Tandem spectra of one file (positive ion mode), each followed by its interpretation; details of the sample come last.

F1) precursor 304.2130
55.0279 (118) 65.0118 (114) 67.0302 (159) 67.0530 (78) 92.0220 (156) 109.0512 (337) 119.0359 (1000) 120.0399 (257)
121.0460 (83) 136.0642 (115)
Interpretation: Low-mass fragments fit 67.0302 C3H3N2+, 55.0279 C2H3N2+. Ranked ion formulas (unconfirmed): C15H30NO5+ (56% of fragment height). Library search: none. Elutes at 1.6 min.

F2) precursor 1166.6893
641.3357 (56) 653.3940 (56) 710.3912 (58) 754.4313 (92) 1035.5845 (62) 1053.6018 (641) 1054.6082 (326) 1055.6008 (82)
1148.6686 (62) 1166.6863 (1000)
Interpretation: Ion formula probably C54H97N9NaO17+. Elutes at 2.2 min.
Assigned peaks: 1166.6863 C54H97N9NaO17+ (precursor); 1148.6686 C54H95N9NaO16+ loss of H2O

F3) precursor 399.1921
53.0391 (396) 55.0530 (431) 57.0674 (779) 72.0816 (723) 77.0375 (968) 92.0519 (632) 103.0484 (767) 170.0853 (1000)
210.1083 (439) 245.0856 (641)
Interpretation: Low-mass fragments fit 103.0484 C3H7N2O2+, 72.0816 C4H10N+, 55.0530 C4H7+, 53.0391 C4H5+. No formula scored well. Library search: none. Elutes at 1.7 min.

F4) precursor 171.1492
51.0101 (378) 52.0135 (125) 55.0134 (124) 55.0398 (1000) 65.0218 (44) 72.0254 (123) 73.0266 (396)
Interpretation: The ion is C9H19N2O+. This scan alone may not settle the call. Some main peaks are unassigned, so the spectrum may be mixed. Elutes at 1.5 min.

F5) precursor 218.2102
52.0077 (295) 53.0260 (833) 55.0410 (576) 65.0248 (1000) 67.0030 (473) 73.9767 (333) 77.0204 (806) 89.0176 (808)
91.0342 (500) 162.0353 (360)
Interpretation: Ion formula probably C12H28NO2+. This scan alone may not settle the call. Some main peaks are unassigned, so the spectrum may be mixed. Elutes at 1.4 min.

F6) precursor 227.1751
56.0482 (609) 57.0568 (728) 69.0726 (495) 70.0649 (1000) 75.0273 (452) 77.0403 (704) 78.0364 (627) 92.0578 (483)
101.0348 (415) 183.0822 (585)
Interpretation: Ion formula probably C12H23N2O2+. This scan alone may not settle the call. Elutes at 1.4 min.
Chance of each structure for C12H22N2O2 [M+H]+: 1-N,2-N-bis(prop-2-enoxy)cyclohexane-1,2-diamine, C=CCONC1CCCCC1NOCC=C: 0.10; CC(=NOCC(O)CNC(C)(C)C)C1C=C1 (in silico): 0.08; not listed: 0.82
Assigned peaks: 101.0348 C3H5N2O2+; 70.0649 C4H8N+; 56.0482 C3H6N+

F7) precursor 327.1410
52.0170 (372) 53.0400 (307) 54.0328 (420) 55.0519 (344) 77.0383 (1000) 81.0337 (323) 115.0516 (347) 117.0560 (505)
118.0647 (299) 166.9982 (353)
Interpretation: Low-mass fragments fit 54.0328 C3H4N+, 53.0400 C4H5+, 52.0170 C3H2N+. No formula scored well. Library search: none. Elutes at 1.6 min.

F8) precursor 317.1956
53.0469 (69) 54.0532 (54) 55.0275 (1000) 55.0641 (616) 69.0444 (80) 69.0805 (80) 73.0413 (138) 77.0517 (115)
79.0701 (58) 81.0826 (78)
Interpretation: Low-mass fragments fit 69.0444 C3H5N2+, 55.0275 C2H3N2+. No formula scored well. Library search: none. Elutes at 2.0 min.

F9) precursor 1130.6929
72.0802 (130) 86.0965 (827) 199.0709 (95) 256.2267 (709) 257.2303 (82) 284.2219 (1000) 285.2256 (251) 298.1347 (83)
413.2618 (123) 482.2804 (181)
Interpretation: Low-mass fragments fit 86.0965 C5H12N+, 72.0802 C4H10N+. Possible markers: 86.0965 (leucine or isoleucine immonium). No formula scored well. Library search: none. Elutes at 2.2 min.

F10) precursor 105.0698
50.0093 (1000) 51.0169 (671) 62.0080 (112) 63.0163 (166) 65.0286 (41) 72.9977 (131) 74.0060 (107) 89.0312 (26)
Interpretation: The ion is C8H9+. Some main peaks are unassigned, so the spectrum may be mixed. Elutes at 1.9 min.

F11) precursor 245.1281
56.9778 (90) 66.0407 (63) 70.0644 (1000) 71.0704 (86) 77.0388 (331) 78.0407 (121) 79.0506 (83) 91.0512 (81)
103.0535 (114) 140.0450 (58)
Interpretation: [M+H]+ of C14H16N2O2; a weak lead is cyclo(L-Phe-D-Pro), O=C1NC(Cc2ccccc2)C(=O)N2CCCC12 or something close to it. Elutes at 1.3 min.
Chance of each structure for C14H16N2O2 [M+H]+: cyclo(L-Phe-D-Pro), O=C1NC(Cc2ccccc2)C(=O)N2CCCC12: 0.69; not listed: 0.31
Assigned peaks: 103.0535 C8H7+; 91.0512 C2H7N2O2+; 77.0388 C6H5+; 70.0644 C4H8N+

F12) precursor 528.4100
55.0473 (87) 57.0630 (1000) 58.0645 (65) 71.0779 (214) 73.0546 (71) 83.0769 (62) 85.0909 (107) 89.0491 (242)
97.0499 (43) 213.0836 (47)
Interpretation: Ion formula probably C26H58NO9+. This scan alone may not settle the call. Some main peaks are unassigned, so the spectrum may be mixed. Elutes at 2.3 min.

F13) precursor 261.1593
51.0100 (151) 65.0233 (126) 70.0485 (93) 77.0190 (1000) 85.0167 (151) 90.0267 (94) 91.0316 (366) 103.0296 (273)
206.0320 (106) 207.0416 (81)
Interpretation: Ion formula probably C15H21N2O2+. This scan alone may not settle the call. Some main peaks are unassigned, so the spectrum may be mixed. Elutes at 1.5 min.

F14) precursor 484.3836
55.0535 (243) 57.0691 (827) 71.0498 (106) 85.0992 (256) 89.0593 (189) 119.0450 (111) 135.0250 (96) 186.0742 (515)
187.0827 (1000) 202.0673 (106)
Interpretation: The ion is C24H54NO8+. Class: Organooxygen compounds. This scan alone may not settle the call. Elutes at 2.3 min.
Assigned peaks: 186.0742 C8H12NO4+; 89.0593 C4H9O2+; 71.0498 C4H7O+; 57.0691 C4H9+; 55.0535 C4H7+

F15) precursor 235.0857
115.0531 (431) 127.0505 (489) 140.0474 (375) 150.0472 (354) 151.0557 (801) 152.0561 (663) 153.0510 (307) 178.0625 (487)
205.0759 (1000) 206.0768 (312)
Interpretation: The ion is C15H11N2O+. This scan alone may not settle the call. Elutes at 1.4 min.

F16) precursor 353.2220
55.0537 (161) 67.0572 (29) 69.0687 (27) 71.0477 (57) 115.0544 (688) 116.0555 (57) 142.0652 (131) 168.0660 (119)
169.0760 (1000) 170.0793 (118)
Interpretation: Low-mass fragments fit 142.0652 C10H8N+, 115.0544 C9H7+, 55.0537 C4H7+. No formula scored well. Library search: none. Elutes at 1.8 min.

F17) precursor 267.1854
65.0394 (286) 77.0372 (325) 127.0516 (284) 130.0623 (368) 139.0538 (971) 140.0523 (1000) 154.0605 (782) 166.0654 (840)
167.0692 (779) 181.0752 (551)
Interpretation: Reads as calcium adduct ion (CaC14H29NO+). Elutes at 1.7 min.

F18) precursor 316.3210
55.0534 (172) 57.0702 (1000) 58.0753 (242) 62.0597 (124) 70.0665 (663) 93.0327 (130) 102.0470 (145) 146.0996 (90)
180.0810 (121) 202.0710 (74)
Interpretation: Ion formula probably C19H42NO2+. Elutes at 2.2 min.
Assigned peaks: 57.0702 C4H9+; 55.0534 C4H7+

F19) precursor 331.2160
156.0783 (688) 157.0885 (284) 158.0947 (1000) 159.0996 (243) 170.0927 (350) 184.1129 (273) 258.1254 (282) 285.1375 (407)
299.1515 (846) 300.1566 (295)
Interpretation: Ion formula probably C23H27N2+. This scan alone may not settle the call. Some main peaks are unassigned, so the spectrum may be mixed. Elutes at 1.7 min.

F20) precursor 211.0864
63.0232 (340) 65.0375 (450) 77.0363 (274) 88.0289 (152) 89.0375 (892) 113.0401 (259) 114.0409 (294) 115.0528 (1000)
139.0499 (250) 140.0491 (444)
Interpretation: C13H11N2O+; most likely C13H10N2O as [M+H]+. No structure assigned. Elutes at 1.9 min.
Assigned peaks: 140.0491 C10H6N+ loss of C3H5NO; 115.0528 C9H7+ loss of C4H4N2O; 89.0375 C7H5+; 65.0375 C5H5+; 63.0232 C5H3+

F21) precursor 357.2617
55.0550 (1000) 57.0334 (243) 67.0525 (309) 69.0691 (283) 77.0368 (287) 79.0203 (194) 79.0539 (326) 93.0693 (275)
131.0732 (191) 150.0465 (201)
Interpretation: C20H37O5+; most likely C20H36O5 as [M+H]+. No structure assigned. Elutes at 2.4 min.
Assigned peaks: 93.0693 C7H9+; 79.0539 C6H7+; 77.0368 C6H5+; 69.0691 C5H9+; 67.0525 C5H7+; 57.0334 C3H5O+; 55.0550 C4H7+

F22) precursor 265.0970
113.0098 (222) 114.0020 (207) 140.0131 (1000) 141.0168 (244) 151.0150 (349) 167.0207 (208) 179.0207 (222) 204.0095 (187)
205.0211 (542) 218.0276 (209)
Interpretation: Ion formula probably C16H13N2O2+. This scan alone may not settle the call. Some main peaks are unassigned, so the spectrum may be mixed. Elutes at 1.3 min.

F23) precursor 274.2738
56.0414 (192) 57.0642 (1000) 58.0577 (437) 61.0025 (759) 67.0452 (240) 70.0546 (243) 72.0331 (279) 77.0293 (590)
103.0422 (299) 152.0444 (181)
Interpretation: Ion formula probably C16H36NO2+. This scan alone may not settle the call. Some main peaks are unassigned, so the spectrum may be mixed. Elutes at 1.9 min.

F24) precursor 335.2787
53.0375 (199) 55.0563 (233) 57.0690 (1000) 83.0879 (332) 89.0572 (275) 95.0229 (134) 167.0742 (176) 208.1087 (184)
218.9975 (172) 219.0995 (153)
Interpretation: Ion formula probably C18H39O5+. This scan alone may not settle the call. Some main peaks are unassigned, so the spectrum may be mixed. Elutes at 2.4 min.

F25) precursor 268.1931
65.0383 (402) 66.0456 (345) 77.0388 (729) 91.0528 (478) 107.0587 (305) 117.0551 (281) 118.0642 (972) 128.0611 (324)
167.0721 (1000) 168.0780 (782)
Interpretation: Low-mass fragments fit 77.0388 C6H5+. No formula scored well. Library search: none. Elutes at 1.8 min.

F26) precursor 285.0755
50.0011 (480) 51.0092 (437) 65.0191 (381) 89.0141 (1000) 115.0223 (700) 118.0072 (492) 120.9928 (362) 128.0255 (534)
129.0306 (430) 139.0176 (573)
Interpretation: The ion is C16H13O5+. This scan alone may not settle the call. Some main peaks are unassigned, so the spectrum may be mixed. Elutes at 1.5 min.

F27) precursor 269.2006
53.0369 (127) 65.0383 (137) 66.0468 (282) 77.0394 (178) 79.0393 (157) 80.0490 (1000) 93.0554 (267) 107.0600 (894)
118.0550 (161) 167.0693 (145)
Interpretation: [M+H]+ of C18H24N2, probably 6PPD, CC(C)CC(C)Nc1ccc(Nc2ccccc2)cc1. Class: Organonitrogen compounds. Elutes at 1.8 min.
Chance of each structure for C18H24N2 [M+H]+: 6PPD, CC(C)CC(C)Nc1ccc(Nc2ccccc2)cc1: 0.88; 4-N-hexan-2-yl-1-N-phenylbenzene-1,4-diamine, CCCCC(C)Nc1ccc(Nc2ccccc2)cc1: 0.04; not listed: 0.08
Assigned peaks: 107.0600 C6H7N2+; 80.0490 C5H6N+; 77.0394 C6H5+ phenyl; 65.0383 C5H5+; 53.0369 C4H5+

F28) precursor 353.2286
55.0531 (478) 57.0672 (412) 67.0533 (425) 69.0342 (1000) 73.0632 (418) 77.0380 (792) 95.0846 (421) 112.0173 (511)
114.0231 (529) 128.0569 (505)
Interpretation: Ion formula probably C20H33O5+. This scan alone may not settle the call. Elutes at 2.4 min.

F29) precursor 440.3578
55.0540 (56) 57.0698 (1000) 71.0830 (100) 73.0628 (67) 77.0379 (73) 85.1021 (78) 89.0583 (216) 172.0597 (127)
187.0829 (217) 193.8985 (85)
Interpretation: C22H50NO7+; most likely C22H46O7 as [M+NH4]+. No structure assigned. Class: Organooxygen compounds. Elutes at 2.3 min.
Chance of each structure for C22H46O7 [M+NH4]+: CCCCCCCCCCOCCOCCOCCOCCOCCOCCO: 0.50; not listed: 0.50
Assigned peaks: 89.0583 C4H9O2+; 85.1021 C6H13+; 77.0379 C6H5+; 57.0698 C4H9+; 55.0540 C4H7+

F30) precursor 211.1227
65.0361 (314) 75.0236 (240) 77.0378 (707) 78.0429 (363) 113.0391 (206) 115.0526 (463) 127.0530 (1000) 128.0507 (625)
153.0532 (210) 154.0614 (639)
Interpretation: C14H15N2+; most likely C14H14N2 as [M+H]+. No structure assigned. This scan alone may not settle the call. Elutes at 1.3 min.
Assigned peaks: 128.0507 C9H6N+ loss of C5H9N; 127.0530 C10H7+ loss of C4H8N2; 115.0526 C9H7+ loss of C5H8N2; 113.0391 C9H5+ loss of C5H10N2; 77.0378 C6H5+

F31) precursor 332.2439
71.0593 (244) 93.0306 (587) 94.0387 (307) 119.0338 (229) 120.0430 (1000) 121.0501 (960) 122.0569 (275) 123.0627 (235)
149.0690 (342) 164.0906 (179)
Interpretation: Low-mass fragments fit 71.0593 C3H7N2+. No formula scored well. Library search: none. Elutes at 2.1 min.

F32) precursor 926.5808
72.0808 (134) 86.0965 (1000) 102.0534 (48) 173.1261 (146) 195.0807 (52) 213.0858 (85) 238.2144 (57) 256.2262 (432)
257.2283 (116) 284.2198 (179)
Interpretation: Low-mass fragments fit 86.0965 C5H12N+, 72.0808 C4H10N+. Possible markers: 86.0965 (leucine or isoleucine immonium). No formula scored well. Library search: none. Elutes at 2.1 min.

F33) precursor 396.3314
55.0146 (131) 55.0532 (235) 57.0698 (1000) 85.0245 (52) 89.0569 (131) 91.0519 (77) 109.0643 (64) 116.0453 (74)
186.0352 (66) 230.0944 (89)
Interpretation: Ion formula probably C20H46NO6+. Elutes at 2.3 min.
Chance of each structure for C20H42O6 [M+NH4]+: 2-[2-[2-[2-(2-decoxyethoxy)ethoxy]ethoxy]ethoxy]ethanol, CCCCCCCCCCOCCOCCOCCOCCOCCO: 0.16; CCCCC(CC)CCCOCCOCCOCCOCCOCCO: 0.06; CCCCCCC(C)CCOCCOCCOCCOCCOCCO: 0.04; not listed: 0.74
Assigned peaks: 109.0643 C7H9O+; 57.0698 C4H9+; 55.0532 C4H7+

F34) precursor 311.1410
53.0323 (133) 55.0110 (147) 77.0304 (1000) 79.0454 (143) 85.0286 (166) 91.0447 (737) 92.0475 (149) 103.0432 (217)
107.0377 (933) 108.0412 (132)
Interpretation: Ion formula probably C18H19N2O3+. This scan alone may not settle the call. Some main peaks are unassigned, so the spectrum may be mixed. Elutes at 1.2 min.

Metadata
Source: Antarctic bacteria
Acquired on: Agilent QTOF
Sample: medium: IMA
Project: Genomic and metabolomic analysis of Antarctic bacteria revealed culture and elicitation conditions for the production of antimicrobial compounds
Tags: Metabolome, Antarctic, Bacteria
Accession: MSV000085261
